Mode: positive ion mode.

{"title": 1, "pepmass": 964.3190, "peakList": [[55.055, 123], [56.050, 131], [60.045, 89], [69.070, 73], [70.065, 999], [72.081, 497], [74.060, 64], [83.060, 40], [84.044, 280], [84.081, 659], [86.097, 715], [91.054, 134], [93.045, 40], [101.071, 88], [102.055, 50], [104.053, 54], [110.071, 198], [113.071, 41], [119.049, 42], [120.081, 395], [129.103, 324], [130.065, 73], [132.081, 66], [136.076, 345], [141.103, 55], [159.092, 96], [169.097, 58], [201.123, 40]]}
By mass alone: 169.097 C8H13N2O2+, 159.092 C10H11N2+, 141.103 C7H13N2O+, 136.076 C8H10NO+, 132.081 C9H10N+, 130.065 C9H8N+, 129.103 C6H13N2O+, 120.081 C8H10N+, 110.071 C5H8N3+, 102.055 C4H8NO2+, 101.071 C4H9N2O+, 91.054 C7H7+, 86.097 C5H12N+, 84.081 C5H10N+, 84.044 C4H6NO+, 74.060 C3H8NO+, 72.081 C4H10N+, 70.065 C4H8N+, 69.070 C5H9+, 60.045 C2H6NO+, 56.050 C3H6N+, 55.055 C4H7+. RT = 4.9 min

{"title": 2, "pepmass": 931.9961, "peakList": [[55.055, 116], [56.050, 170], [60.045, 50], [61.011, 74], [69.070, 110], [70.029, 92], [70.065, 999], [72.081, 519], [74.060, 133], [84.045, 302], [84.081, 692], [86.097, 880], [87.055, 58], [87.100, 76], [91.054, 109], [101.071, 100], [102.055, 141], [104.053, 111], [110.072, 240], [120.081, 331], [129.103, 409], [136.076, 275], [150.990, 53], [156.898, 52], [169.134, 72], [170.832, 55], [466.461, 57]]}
By mass alone: 169.134 C9H17N2O+, 136.076 C8H10NO+, 129.103 C6H13N2O+, 120.081 C8H10N+, 110.072 C5H8N3+, 102.055 C4H8NO2+, 101.071 C4H9N2O+, 91.054 C7H7+, 87.055 C3H7N2O+, 86.097 C5H12N+, 84.081 C5H10N+, 84.045 C4H6NO+, 74.060 C3H8NO+, 72.081 C4H10N+, 70.065 C4H8N+, 70.029 C3H4NO+, 69.070 C5H9+, 56.050 C3H6N+, 55.055 C4H7+. RT = 4.9 min

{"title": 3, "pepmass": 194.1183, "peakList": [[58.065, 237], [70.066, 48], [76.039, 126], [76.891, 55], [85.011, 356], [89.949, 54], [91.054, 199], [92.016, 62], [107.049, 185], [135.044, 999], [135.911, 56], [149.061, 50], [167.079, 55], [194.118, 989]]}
[M]+ of C11H16NO2; best candidate, uncertain: (4-carboxyphenyl)methyl-trimethylazanium, C[N+](C)(C)Cc1ccc(C(=O)O)cc1. (p = 0.52). RT = 3.5 min.
Peaks: 58.065 C3H8N+; 70.066 C4H8N+; 76.039 C2H6NO2+; 91.054 C7H7+; 107.049 C7H7O+; 135.044 C8H7O2+; 149.061 C9H9O2+; 194.118 precursor
Candidates for C11H16NO2 [M]+, with the chance of each: (4-carboxyphenyl)methyl-trimethylazanium, C[N+](C)(C)Cc1ccc(C(=O)O)cc1: 0.52; (3-carboxyphenyl)methyl-trimethylazanium, C[N+](C)(C)Cc1cccc(C(=O)O)c1: 0.06; other: 0.42

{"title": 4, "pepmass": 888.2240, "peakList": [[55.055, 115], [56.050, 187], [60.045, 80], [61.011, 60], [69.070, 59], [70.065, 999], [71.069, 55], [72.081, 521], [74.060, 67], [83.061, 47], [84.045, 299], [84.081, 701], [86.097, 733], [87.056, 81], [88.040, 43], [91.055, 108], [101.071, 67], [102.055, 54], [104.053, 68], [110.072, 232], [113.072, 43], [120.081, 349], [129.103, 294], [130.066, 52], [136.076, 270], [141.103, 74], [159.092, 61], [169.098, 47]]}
By mass alone: 159.092 C10H11N2+, 141.103 C7H13N2O+, 136.076 C8H10NO+, 129.103 C6H13N2O+, 120.081 C8H10N+, 110.072 C5H8N3+, 102.055 C4H8NO2+, 101.071 C4H9N2O+, 91.055 C7H7+, 87.056 C3H7N2O+, 86.097 C5H12N+, 84.081 C5H10N+, 84.045 C4H6NO+, 74.060 C3H8NO+, 72.081 C4H10N+, 70.065 C4H8N+, 69.070 C5H9+, 60.045 C2H6NO+, 56.050 C3H6N+, 55.055 C4H7+. RT = 4.9 min

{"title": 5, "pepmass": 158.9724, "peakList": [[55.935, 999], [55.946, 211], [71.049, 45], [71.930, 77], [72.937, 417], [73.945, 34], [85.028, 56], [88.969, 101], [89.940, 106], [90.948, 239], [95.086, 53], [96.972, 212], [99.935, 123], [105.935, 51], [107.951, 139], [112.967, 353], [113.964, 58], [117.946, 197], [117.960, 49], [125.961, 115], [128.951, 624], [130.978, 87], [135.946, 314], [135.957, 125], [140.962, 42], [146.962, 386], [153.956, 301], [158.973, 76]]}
Reads as inorganic or metal-containing ion. (p = 0.80). RT = 1.3 min

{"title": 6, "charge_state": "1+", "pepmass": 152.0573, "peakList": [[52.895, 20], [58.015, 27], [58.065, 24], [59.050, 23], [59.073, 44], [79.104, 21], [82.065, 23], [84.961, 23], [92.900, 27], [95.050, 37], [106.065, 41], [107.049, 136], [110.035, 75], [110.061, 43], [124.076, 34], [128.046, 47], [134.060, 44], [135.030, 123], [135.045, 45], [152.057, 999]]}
Ion formula C5H6N5O+; adduct and structure open. RT = 3.1 min

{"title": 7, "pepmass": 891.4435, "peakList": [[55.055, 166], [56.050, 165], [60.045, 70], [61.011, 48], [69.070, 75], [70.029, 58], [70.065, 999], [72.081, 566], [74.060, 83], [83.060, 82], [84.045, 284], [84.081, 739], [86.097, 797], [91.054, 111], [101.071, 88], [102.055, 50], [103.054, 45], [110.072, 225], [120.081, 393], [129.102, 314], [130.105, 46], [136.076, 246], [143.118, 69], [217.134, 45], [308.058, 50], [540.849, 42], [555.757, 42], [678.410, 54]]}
By mass alone: 143.118 C7H15N2O+, 136.076 C8H10NO+, 129.102 C6H13N2O+, 120.081 C8H10N+, 110.072 C5H8N3+, 101.071 C4H9N2O+, 91.054 C7H7+, 86.097 C5H12N+, 84.081 C5H10N+, 84.045 C4H6NO+, 83.060 C4H7N2+, 74.060 C3H8NO+, 72.081 C4H10N+, 70.065 C4H8N+, 70.029 C3H4NO+, 69.070 C5H9+, 60.045 C2H6NO+, 56.050 C3H6N+, 55.055 C4H7+. RT = 4.9 min

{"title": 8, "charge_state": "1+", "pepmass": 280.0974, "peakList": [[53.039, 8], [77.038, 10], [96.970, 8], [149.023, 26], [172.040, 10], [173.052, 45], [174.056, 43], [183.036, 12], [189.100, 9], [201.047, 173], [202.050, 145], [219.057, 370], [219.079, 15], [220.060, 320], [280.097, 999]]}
Likely calcium adduct ion: CaC11H18N3O3+. (p = 0.67). RT = 4.5 min

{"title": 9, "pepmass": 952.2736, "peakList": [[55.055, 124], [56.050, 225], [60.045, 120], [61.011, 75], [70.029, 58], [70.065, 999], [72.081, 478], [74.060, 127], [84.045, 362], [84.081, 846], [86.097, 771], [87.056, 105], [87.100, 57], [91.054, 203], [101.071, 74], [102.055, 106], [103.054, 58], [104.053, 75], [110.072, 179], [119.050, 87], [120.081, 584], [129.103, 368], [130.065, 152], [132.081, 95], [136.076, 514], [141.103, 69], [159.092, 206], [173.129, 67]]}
By mass alone: 173.129 C8H17N2O2+, 159.092 C10H11N2+, 141.103 C7H13N2O+, 136.076 C8H10NO+, 132.081 C9H10N+, 130.065 C9H8N+, 129.103 C6H13N2O+, 120.081 C8H10N+, 110.072 C5H8N3+, 103.054 C8H7+, 102.055 C4H8NO2+, 101.071 C4H9N2O+, 91.054 C7H7+, 87.056 C3H7N2O+, 86.097 C5H12N+, 84.081 C5H10N+, 84.045 C4H6NO+, 74.060 C3H8NO+, 72.081 C4H10N+, 70.065 C4H8N+, 70.029 C3H4NO+, 60.045 C2H6NO+, 56.050 C3H6N+, 55.055 C4H7+. RT = 4.9 min

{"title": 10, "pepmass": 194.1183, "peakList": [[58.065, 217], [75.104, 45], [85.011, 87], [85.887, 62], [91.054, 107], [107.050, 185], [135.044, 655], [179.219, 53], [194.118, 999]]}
[M]+ of C11H16NO2; best candidate, uncertain: (4-carboxyphenyl)methyl-trimethylazanium, C[N+](C)(C)Cc1ccc(C(=O)O)cc1. (p = 0.55). RT = 4.3 min.
Peaks: 58.065 C3H8N+; 91.054 C7H7+; 107.050 C7H7O+; 135.044 C8H7O2+; 194.118 precursor
Candidates for C11H16NO2 [M]+, with the chance of each: (4-carboxyphenyl)methyl-trimethylazanium, C[N+](C)(C)Cc1ccc(C(=O)O)cc1: 0.55; (3-carboxyphenyl)methyl-trimethylazanium, C[N+](C)(C)Cc1cccc(C(=O)O)c1: 0.06; other: 0.39

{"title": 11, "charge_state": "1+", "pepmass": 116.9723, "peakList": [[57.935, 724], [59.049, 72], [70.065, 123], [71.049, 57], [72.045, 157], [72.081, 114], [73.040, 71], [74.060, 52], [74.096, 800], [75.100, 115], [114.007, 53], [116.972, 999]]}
Unknown. RT = 1.3 min

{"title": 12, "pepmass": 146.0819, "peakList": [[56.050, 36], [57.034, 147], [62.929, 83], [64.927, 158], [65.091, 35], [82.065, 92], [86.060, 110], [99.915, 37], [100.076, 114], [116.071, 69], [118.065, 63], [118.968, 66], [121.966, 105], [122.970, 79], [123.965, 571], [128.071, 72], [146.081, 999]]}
C6H12NO3+; most likely C6H11NO3 as [M+H]+. No structure assigned. RT = 4.8 min

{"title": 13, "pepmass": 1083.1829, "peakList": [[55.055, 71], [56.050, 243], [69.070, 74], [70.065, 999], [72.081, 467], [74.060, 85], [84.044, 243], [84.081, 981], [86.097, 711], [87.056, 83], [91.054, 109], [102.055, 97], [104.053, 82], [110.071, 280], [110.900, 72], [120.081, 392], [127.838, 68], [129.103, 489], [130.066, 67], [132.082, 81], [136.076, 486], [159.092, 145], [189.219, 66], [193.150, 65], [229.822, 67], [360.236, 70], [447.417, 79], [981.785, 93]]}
By mass alone: 159.092 C10H11N2+, 136.076 C8H10NO+, 130.066 C9H8N+, 129.103 C6H13N2O+, 120.081 C8H10N+, 110.071 C5H8N3+, 102.055 C4H8NO2+, 91.054 C7H7+, 87.056 C3H7N2O+, 86.097 C5H12N+, 84.081 C5H10N+, 84.044 C4H6NO+, 74.060 C3H8NO+, 72.081 C4H10N+, 70.065 C4H8N+, 69.070 C5H9+, 56.050 C3H6N+, 55.055 C4H7+. RT = 4.9 min

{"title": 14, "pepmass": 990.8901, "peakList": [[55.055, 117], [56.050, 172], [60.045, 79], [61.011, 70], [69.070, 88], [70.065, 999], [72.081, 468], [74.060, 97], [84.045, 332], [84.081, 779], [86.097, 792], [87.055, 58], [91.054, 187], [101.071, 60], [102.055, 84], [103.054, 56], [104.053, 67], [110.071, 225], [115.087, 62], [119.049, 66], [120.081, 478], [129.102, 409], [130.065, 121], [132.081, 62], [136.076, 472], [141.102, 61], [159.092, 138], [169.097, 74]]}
By mass alone: 169.097 C8H13N2O2+, 159.092 C10H11N2+, 141.102 C7H13N2O+, 136.076 C8H10NO+, 132.081 C9H10N+, 130.065 C9H8N+, 129.102 C6H13N2O+, 120.081 C8H10N+, 115.087 C5H11N2O+, 110.071 C5H8N3+, 103.054 C8H7+, 102.055 C4H8NO2+, 101.071 C4H9N2O+, 91.054 C7H7+, 87.055 C3H7N2O+, 86.097 C5H12N+, 84.081 C5H10N+, 84.045 C4H6NO+, 74.060 C3H8NO+, 72.081 C4H10N+, 70.065 C4H8N+, 69.070 C5H9+, 60.045 C2H6NO+, 56.050 C3H6N+, 55.055 C4H7+. RT = 4.9 min

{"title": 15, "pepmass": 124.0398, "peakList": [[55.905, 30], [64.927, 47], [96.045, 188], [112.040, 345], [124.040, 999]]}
C6H6NO2+; most likely C6H5NO2 as [M+H]+. No structure assigned. (p = 0.78). RT = 4.9 min.
Peaks: 96.045 C5H6NO+; 124.040 precursor
Candidates for C6H5NO2 [M+H]+, with the chance of each: Picolinic acid, O=C(O)c1ccccn1: 0.11; 5-hydroxypyridine-2-carbaldehyde, O=Cc1ccc(O)cn1: 0.03; other: 0.86

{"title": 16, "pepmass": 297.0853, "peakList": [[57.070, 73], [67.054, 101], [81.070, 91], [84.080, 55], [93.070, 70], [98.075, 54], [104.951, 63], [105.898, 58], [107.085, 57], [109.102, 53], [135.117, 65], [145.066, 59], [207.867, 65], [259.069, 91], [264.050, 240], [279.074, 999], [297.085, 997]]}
Likely Flunixin, Cc1c(Nc2ncccc2C(=O)O)cccc1C(F)(F)F or a close isomer (C14H11F3N2O2, [M+H]+). Likely class: Benzene and substituted derivatives. (p = 0.88). RT = 4.7 min.
Peaks: 57.070 C4H9+; 67.054 C5H7+; 81.070 C6H9+; 84.080 C5H10N+; 93.070 C7H9+; 107.085 C8H11+; 259.069 C11H10F3N2O2+; 264.050 C13H7F3N2O+•; 279.074 C14H10F3N2O+; 297.085 precursor
Candidates for C14H11F3N2O2 [M+H]+, with the chance of each: Flunixin, Cc1c(Nc2ncccc2C(=O)O)cccc1C(F)(F)F: 0.38; other: 0.62

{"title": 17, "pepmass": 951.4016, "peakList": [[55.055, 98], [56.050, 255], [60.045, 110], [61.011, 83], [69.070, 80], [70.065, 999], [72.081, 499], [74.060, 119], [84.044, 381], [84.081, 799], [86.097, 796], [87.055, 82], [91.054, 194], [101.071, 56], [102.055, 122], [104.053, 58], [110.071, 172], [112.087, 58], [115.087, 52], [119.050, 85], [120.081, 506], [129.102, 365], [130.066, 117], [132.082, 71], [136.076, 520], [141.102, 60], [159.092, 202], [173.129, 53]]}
By mass alone: 173.129 C8H17N2O2+, 159.092 C10H11N2+, 141.102 C7H13N2O+, 136.076 C8H10NO+, 130.066 C9H8N+, 129.102 C6H13N2O+, 120.081 C8H10N+, 115.087 C5H11N2O+, 112.087 C5H10N3+, 110.071 C5H8N3+, 102.055 C4H8NO2+, 101.071 C4H9N2O+, 91.054 C7H7+, 87.055 C3H7N2O+, 86.097 C5H12N+, 84.081 C5H10N+, 84.044 C4H6NO+, 74.060 C3H8NO+, 72.081 C4H10N+, 70.065 C4H8N+, 69.070 C5H9+, 60.045 C2H6NO+, 56.050 C3H6N+, 55.055 C4H7+. RT = 4.9 min

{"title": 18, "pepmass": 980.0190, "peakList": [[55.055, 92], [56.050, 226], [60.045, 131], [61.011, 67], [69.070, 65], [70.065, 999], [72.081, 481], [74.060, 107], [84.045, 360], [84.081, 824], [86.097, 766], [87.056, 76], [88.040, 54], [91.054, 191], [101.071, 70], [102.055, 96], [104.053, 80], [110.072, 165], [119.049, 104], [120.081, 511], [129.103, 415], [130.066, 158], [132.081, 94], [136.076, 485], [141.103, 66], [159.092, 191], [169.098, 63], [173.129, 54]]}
By mass alone: 159.092 C10H11N2+, 141.103 C7H13N2O+, 136.076 C8H10NO+, 132.081 C9H10N+, 130.066 C9H8N+, 129.103 C6H13N2O+, 120.081 C8H10N+, 110.072 C5H8N3+, 102.055 C4H8NO2+, 101.071 C4H9N2O+, 91.054 C7H7+, 88.040 C3H6NO2+, 87.056 C3H7N2O+, 86.097 C5H12N+, 84.081 C5H10N+, 84.045 C4H6NO+, 74.060 C3H8NO+, 72.081 C4H10N+, 70.065 C4H8N+, 69.070 C5H9+, 60.045 C2H6NO+, 56.050 C3H6N+, 55.055 C4H7+. RT = 4.9 min

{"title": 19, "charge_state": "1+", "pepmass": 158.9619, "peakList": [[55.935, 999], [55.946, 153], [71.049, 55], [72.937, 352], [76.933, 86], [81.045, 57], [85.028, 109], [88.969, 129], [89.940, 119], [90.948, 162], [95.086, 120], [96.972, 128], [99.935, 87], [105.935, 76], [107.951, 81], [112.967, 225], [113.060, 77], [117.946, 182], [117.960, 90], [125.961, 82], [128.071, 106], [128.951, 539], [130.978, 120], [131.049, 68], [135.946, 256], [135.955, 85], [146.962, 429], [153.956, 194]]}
Reads as inorganic or metal-containing ion. (p = 0.80). RT = 3.8 min

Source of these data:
Organism: Mus musculus
Acquired on: Q Exactive
Run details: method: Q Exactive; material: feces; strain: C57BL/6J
Title: Hyperglycemic Gut Antibiotic Resilience
